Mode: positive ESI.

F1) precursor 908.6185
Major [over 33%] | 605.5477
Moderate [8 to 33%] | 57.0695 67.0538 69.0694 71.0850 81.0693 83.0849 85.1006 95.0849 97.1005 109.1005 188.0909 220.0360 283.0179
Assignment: Ion C47H91NO13P+, likely [M+H]+ of C47H90NO13P; structure open. Likely class: Glycerophospholipids. RT = 952 s.
Structure candidates for C47H90NO13P [M+H]+, most likely first: CCCCCCCCC=CCCCCCCCC(=O)OC(COC(=O)CCCCCCCCCCCCCCCCC)COP(=O)(O)OCCNCC1(O)OCC(O)C(O)C1O (in silico): 20%; not listed: 80%
Fragment ions: 57.0695 C4H9+; 67.0538 C5H7+; 69.0694 C5H9+; 71.0850 C5H11+; 81.0693 C6H9+; 83.0849 C6H11+; 85.1006 C6H13+; 95.0849 C7H11+; 97.1005 C7H13+; 109.1005 C8H13+; 188.0909 C8H14NO4+; 220.0360 C7H11NO5P+; 283.0179 C8H12O9P+; 605.5477 C39H73O4+

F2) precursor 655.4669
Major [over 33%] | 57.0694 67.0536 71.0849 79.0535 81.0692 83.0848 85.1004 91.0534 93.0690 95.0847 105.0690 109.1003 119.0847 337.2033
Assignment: Tentative composition C39H68KO5+. Another ion of the same compound would help confirm this. RT = 952 s.
Fragment ions: 57.0694 C4H9+; 67.0536 C5H7+; 71.0849 C5H11+; 79.0535 C6H7+; 81.0692 C6H9+; 83.0848 C6H11+; 85.1004 C6H13+; 91.0534 C7H7+; 93.0690 C7H9+; 95.0847 C7H11+; 105.0690 C8H9+; 109.1003 C8H13+; 119.0847 C9H11+

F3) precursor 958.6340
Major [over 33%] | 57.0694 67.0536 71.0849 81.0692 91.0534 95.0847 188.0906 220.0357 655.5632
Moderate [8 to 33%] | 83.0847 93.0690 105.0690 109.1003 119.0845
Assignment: Tentative composition C51H93NO13P+. RT = 952 s.
Fragment ions: 57.0694 C4H9+; 67.0536 C5H7+; 71.0849 C5H11+; 81.0692 C6H9+; 83.0847 C6H11+; 91.0534 C7H7+; 93.0690 C7H9+; 95.0847 C7H11+; 105.0690 C8H9+; 109.1003 C8H13+; 119.0845 C9H11+; 188.0906 C8H14NO4+; 220.0357 C7H11NO5P+; 655.5632 C43H75O4+

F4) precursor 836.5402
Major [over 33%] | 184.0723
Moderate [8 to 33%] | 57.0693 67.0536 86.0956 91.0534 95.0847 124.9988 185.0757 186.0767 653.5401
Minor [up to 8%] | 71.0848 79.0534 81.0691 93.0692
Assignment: Ion C46H79NO10P+, likely [M+H]+ of C46H78NO10P; structure open. Likely class: Glycerophospholipids. RT = 954 s.
Fragment ions: 57.0693 C4H9+; 67.0536 C5H7+; 71.0848 C5H11+; 79.0534 C6H7+; 81.0691 C6H9+; 86.0956 C5H12N+; 91.0534 C7H7+; 93.0692 C7H9+; 95.0847 C7H11+; 124.9988 C2H6O4P+; 184.0723 C5H15NO4P+

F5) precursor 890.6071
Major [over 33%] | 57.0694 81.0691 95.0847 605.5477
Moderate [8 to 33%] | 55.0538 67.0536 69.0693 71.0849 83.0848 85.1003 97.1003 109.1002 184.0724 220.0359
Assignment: Tentative composition C47H89NO12P+. Another ion of the same compound would help confirm this. RT = 955 s.
Fragment ions: 55.0538 C4H7+; 57.0694 C4H9+; 67.0536 C5H7+; 69.0693 C5H9+; 71.0849 C5H11+; 81.0691 C6H9+; 83.0848 C6H11+; 85.1003 C6H13+; 95.0847 C7H11+; 97.1003 C7H13+; 109.1002 C8H13+; 184.0724 C5H15NO4P+; 220.0359 C7H11NO5P+; 605.5477 C39H73O4+

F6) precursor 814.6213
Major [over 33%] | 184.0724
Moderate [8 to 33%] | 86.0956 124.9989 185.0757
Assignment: Probably PC 38:3, C46H86NO8P, as [M+H]+. The selected precursor is its M+2 isotope peak. RT = 949 s

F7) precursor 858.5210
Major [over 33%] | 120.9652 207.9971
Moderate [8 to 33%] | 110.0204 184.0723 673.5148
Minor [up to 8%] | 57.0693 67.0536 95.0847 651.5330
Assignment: Tentatively the lipid PS 40:6 (C46H78NO10P, [M+Na]+). Another ion of the same compound would help confirm this. RT = 955 s.
Fragment ions: 57.0693 C4H9+; 67.0536 C5H7+; 95.0847 C7H11+; 110.0204 C3H5NNaO2+; 207.9971 C3H8NNaO6P+

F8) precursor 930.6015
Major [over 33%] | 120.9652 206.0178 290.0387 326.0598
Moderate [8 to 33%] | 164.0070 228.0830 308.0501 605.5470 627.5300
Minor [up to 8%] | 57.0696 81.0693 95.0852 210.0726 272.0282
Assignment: Ion C47H90NNaO13P+, likely [M+Na]+ of C47H90NO13P; structure open. Another ion of the same compound would help confirm this. RT = 950 s.
Fragment ions: 57.0696 C4H9+; 81.0693 C6H9+; 95.0852 C7H11+; 164.0070 C2H8NNaO4P+; 206.0178 C4H10NNaO5P+; 210.0726 C8H13NNaO4+; 228.0830 C8H15NNaO5+; 272.0282 C8H12NNaO6P+; 290.0387 C8H14NNaO7P+; 605.5470 C39H73O4+

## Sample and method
Acquired on: Orbitrap Fusion Lumos
Study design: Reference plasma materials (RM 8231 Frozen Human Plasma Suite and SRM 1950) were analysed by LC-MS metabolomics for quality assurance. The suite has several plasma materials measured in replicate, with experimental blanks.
Run type: blank
Method: C18 HSS T3, positive mode
Title: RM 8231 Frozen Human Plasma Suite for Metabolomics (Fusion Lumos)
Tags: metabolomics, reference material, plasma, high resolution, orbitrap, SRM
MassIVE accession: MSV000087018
